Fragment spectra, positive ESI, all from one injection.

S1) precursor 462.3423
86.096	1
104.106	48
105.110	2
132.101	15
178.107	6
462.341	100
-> Tentatively LDGCC 14:0, CCCCCCCCCCCCCC(=O)OCC(O)COC(OCC[N+](C)(C)C)C(=O)[O-] or a related isomer (C24H47NO7, [M+H]+). RT 8.5 min.
Chance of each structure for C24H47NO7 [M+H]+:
  LDGCC 14:0, CCCCCCCCCCCCCC(=O)OCC(O)COC(OCC[N+](C)(C)C)C(=O)[O-], p=0.63
  not listed, p=0.37
Annotated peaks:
  m/z 104.106 C5H14NO+
  m/z 132.101 C6H14NO2+
  m/z 178.107 C7H16NO4+
  m/z 462.341 C24H48NO7+ (precursor)

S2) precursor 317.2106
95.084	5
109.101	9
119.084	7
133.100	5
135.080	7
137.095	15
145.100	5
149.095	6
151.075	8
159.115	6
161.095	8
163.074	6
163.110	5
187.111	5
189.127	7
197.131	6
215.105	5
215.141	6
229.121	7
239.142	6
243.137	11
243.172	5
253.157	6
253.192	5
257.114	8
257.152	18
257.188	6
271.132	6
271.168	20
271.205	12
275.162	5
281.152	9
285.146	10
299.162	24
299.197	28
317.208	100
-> The ion is C20H29O3+. RT 8.4 min.
Annotated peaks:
  m/z 95.084 C7H11+
  m/z 109.101 C8H13+
  m/z 119.084 C9H11+
  m/z 133.100 C10H13+
  m/z 135.080 C9H11O+
  m/z 137.095 C9H13O+
  m/z 145.100 C11H13+
  m/z 149.095 C10H13O+
  m/z 151.075 C9H11O2+
  m/z 159.115 C12H15+
  m/z 161.095 C11H13O+
  m/z 163.074 C10H11O2+
  m/z 163.110 C11H15O+
  m/z 187.111 C13H15O+
  m/z 189.127 C13H17O+
  m/z 197.131 C15H17+
  m/z 215.105 C14H15O2+
  m/z 215.141 C15H19O+
  m/z 229.121 C15H17O2+
  m/z 239.142 C17H19O+
  m/z 243.137 C16H19O2+
  m/z 253.157 C18H21O+
  m/z 257.152 C17H21O2+
  m/z 257.188 C18H25O+
  m/z 271.168 C18H23O2+
  m/z 271.205 C19H27O+
  m/z 317.208 C20H29O3+ (precursor)

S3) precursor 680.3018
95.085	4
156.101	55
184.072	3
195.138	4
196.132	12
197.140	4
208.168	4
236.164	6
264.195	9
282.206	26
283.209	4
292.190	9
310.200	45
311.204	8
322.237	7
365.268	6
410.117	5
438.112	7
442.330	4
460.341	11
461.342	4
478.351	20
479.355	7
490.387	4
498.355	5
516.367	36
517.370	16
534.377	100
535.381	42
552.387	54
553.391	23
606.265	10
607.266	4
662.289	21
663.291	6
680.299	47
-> Precursor loses H2O to 662.289. Small ions: 156.101 C8H14NO2+. No confident formula. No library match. RT 8.6 min.

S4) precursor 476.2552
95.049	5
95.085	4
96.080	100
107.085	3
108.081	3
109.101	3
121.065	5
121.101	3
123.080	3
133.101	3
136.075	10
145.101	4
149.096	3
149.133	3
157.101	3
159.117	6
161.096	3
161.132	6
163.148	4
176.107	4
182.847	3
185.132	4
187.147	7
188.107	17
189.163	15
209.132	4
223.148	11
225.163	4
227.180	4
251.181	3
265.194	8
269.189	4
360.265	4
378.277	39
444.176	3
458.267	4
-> Precursor loses H3PO4 to 378.277. Small ions: 161.132 C12H17+, 159.117 C12H15+, 136.075 C8H10NO+, 96.080 C6H10N+. Formula candidates: C26H39NO5P+ (97% of fragment height). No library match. RT 8.5 min.

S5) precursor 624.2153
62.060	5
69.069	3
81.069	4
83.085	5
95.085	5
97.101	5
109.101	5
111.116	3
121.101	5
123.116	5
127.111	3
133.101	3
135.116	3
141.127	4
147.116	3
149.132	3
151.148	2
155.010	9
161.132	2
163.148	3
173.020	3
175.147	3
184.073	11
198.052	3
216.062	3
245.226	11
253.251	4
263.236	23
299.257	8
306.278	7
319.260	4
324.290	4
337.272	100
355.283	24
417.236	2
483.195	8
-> Small ions: 121.101 C9H13+, 109.101 C8H13+, 97.101 C7H13+, 95.085 C7H11+, 62.060 C2H8NO+. No confident formula. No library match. RT 8.7 min.

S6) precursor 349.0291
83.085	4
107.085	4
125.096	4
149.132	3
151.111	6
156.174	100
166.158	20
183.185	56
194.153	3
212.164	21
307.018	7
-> No confident formula. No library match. RT 8.4 min.

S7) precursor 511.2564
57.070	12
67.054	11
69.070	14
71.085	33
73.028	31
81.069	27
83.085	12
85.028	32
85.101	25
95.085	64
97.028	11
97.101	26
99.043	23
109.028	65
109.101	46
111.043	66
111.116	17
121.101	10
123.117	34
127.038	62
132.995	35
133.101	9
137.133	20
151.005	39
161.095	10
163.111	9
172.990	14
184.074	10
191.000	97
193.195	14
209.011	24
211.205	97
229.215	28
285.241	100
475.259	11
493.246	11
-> Tentatively the lipid SQMG 14:0 (C23H44O11S, [M+H-H2O]+). RT 8.8 min.
Annotated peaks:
  m/z 57.070 C4H9+
  m/z 67.054 C5H7+
  m/z 69.070 C5H9+
  m/z 71.085 C5H11+
  m/z 73.028 C3H5O2+
  m/z 81.069 C6H9+
  m/z 83.085 C6H11+
  m/z 85.028 C4H5O2+
  m/z 85.101 C6H13+
  m/z 95.085 C7H11+
  m/z 97.028 C5H5O2+
  m/z 97.101 C7H13+
  m/z 99.043 C5H7O2+
  m/z 109.028 C6H5O2+
  m/z 109.101 C8H13+
  m/z 111.043 C6H7O2+
  m/z 111.116 C8H15+
  m/z 121.101 C9H13+
  m/z 123.117 C9H15+
  m/z 127.038 C6H7O3+
  m/z 132.995 C4H5O3S+
  m/z 133.101 C10H13+
  m/z 137.133 C10H17+
  m/z 151.005 C4H7O4S+
  m/z 161.095 C11H13O+
  m/z 163.111 C11H15O+
  m/z 172.990 C6H5O4S+
  m/z 191.000 C6H7O5S+
  m/z 193.195 C14H25+
  m/z 209.011 C6H9O6S+
  m/z 211.205 C14H27O+
  m/z 229.215 C14H29O2+
  m/z 285.241 C17H33O3+
  m/z 493.246 C23H41O9S+

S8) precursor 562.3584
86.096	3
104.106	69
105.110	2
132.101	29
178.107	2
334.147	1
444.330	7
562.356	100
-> Small ions: 132.101 C6H14NO2+, 104.106 C5H14NO+. Commonly read as 104.106 (choline), though other structures fit. Formula candidates: C28H52NO10+ (82% of fragment height). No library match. RT 8.8 min.

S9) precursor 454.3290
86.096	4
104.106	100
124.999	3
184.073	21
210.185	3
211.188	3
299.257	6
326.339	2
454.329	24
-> Probably LPC O-14:0, C22H48NO6P, as [M+H]+. RT 8.8 min.
Annotated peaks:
  m/z 86.096 C5H12N+
  m/z 104.106 C5H14NO+
  m/z 184.073 C5H15NO4P+
  m/z 299.257 C18H35O3+
  m/z 454.329 C22H49NO6P+ (precursor)

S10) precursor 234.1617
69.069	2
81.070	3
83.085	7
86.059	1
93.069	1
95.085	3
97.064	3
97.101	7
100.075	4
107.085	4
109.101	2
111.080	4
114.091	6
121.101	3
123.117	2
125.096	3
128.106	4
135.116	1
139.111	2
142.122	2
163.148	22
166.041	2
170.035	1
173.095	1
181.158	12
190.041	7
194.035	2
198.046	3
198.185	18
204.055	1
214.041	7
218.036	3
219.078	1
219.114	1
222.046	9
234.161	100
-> Best ion formula, uncertain: C12H25ClNO+. RT 8.7 min.
Annotated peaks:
  m/z 69.069 C5H9+
  m/z 81.070 C6H9+
  m/z 83.085 C6H11+
  m/z 86.059 C4H8NO+
  m/z 93.069 C7H9+
  m/z 95.085 C7H11+
  m/z 97.064 C6H9O+
  m/z 97.101 C7H13+
  m/z 100.075 C5H10NO+
  m/z 107.085 C8H11+
  m/z 109.101 C8H13+
  m/z 111.080 C7H11O+
  m/z 114.091 C6H12NO+
  m/z 121.101 C9H13+
  m/z 123.117 C9H15+
  m/z 125.096 C8H13O+
  m/z 128.106 C7H14NO+
  m/z 142.122 C8H16NO+
  m/z 198.185 C12H24NO+
  m/z 234.161 C12H25ClNO+ (precursor)

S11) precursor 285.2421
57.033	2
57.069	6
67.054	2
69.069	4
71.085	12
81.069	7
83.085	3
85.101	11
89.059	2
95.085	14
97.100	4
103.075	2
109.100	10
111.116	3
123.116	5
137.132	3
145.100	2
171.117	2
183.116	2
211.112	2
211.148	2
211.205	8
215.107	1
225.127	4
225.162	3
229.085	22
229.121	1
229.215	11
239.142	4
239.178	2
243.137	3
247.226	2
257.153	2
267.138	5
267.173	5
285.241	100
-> The ion is C17H33O3+. RT 8.4 min.
Annotated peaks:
  m/z 57.033 C3H5O+
  m/z 57.069 C4H9+
  m/z 67.054 C5H7+
  m/z 69.069 C5H9+
  m/z 71.085 C5H11+
  m/z 81.069 C6H9+
  m/z 83.085 C6H11+
  m/z 85.101 C6H13+
  m/z 95.085 C7H11+
  m/z 97.100 C7H13+
  m/z 103.075 C5H11O2+
  m/z 109.100 C8H13+
  m/z 111.116 C8H15+
  m/z 123.116 C9H15+
  m/z 137.132 C10H17+
  m/z 145.100 C11H13+
  m/z 211.205 C14H27O+
  m/z 229.215 C14H29O2+
  m/z 247.226 C14H31O3+
  m/z 285.241 C17H33O3+ (precursor)

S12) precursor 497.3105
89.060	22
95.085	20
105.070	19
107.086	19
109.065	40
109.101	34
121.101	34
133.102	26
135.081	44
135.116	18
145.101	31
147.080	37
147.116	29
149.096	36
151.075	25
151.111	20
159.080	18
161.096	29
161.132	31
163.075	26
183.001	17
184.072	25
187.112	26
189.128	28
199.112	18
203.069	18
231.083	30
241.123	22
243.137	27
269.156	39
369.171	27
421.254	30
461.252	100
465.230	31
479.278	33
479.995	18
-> Best ion formula, uncertain: C27H45O8+. RT 8.6 min.
Annotated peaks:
  m/z 95.085 C7H11+
  m/z 105.070 C8H9+
  m/z 107.086 C8H11+
  m/z 109.065 C7H9O+
  m/z 109.101 C8H13+
  m/z 121.101 C9H13+
  m/z 135.081 C9H11O+
  m/z 135.116 C10H15+
  m/z 145.101 C11H13+
  m/z 147.080 C10H11O+
  m/z 147.116 C11H15+
  m/z 149.096 C10H13O+
  m/z 151.075 C9H11O2+
  m/z 151.111 C10H15O+
  m/z 159.080 C11H11O+
  m/z 161.096 C11H13O+
  m/z 161.132 C12H17+
  m/z 163.075 C10H11O2+
  m/z 184.072 C9H12O4+•
  m/z 187.112 C13H15O+
  m/z 199.112 C14H15O+
  m/z 203.069 C12H11O3+
  m/z 243.137 C16H19O2+

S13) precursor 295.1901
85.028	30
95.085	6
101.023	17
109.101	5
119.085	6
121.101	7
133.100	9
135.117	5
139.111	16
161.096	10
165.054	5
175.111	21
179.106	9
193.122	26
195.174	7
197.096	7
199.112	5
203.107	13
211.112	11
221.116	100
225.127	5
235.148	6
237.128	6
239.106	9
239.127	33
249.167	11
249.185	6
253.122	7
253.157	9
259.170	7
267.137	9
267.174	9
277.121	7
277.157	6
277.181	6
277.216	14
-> C17H27O4+; most likely C17H26O4 as [M+H]+. No structure assigned. RT 8.5 min.
Annotated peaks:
  m/z 85.028 C4H5O2+
  m/z 95.085 C7H11+
  m/z 101.023 C4H5O3+
  m/z 109.101 C8H13+
  m/z 119.085 C9H11+
  m/z 121.101 C9H13+
  m/z 133.100 C10H13+
  m/z 135.117 C10H15+
  m/z 139.111 C9H15O+
  m/z 161.096 C11H13O+
  m/z 165.054 C9H9O3+
  m/z 175.111 C12H15O+
  m/z 179.106 C11H15O2+
  m/z 193.122 C12H17O2+
  m/z 195.174 C13H23O+
  m/z 197.096 C14H13O+
  m/z 199.112 C14H15O+
  m/z 211.112 C15H15O+
  m/z 221.116 C13H17O3+
  m/z 225.127 C16H17O+
  m/z 239.127 C13H19O4+

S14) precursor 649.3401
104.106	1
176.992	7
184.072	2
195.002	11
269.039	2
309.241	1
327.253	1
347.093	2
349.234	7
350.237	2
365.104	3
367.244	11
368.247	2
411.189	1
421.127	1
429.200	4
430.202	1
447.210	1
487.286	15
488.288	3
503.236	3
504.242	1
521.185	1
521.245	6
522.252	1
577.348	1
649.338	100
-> Best ion formula, uncertain: C29H54NaO14+. A better scan would help confirm this. RT 8.4 min.

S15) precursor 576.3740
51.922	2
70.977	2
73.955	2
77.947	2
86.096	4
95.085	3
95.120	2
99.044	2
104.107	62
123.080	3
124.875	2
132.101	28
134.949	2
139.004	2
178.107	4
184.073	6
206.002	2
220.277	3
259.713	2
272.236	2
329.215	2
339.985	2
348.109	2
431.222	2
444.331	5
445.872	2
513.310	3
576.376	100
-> Small ions: 132.101 C6H14NO2+, 123.080 C8H11O+, 104.107 C5H14NO+, 95.085 C7H11+, 86.096 C5H12N+. Commonly read as 104.107 (choline), though other structures fit. No confident formula. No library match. RT 8.8 min.

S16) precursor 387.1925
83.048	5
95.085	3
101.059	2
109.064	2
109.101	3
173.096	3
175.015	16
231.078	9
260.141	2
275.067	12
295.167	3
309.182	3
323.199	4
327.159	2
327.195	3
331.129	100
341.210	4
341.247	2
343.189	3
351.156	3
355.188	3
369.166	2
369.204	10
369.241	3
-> Precursor loses C4H8 to 331.129. Formula candidates: C24H28NaO3+ (73% of fragment height). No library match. RT 8.4 min.

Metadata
Source given for the study: environmental samples
Mass spectrometer: LTQ Orbitrap Elite
Method: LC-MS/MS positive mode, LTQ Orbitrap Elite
Material: seawater or river water
Setting: surf zone
Extract: PPL solid-phase extraction
Latitude and longitude as deposited: 32.54 N, 117.13 W
Site: Border Field
Project: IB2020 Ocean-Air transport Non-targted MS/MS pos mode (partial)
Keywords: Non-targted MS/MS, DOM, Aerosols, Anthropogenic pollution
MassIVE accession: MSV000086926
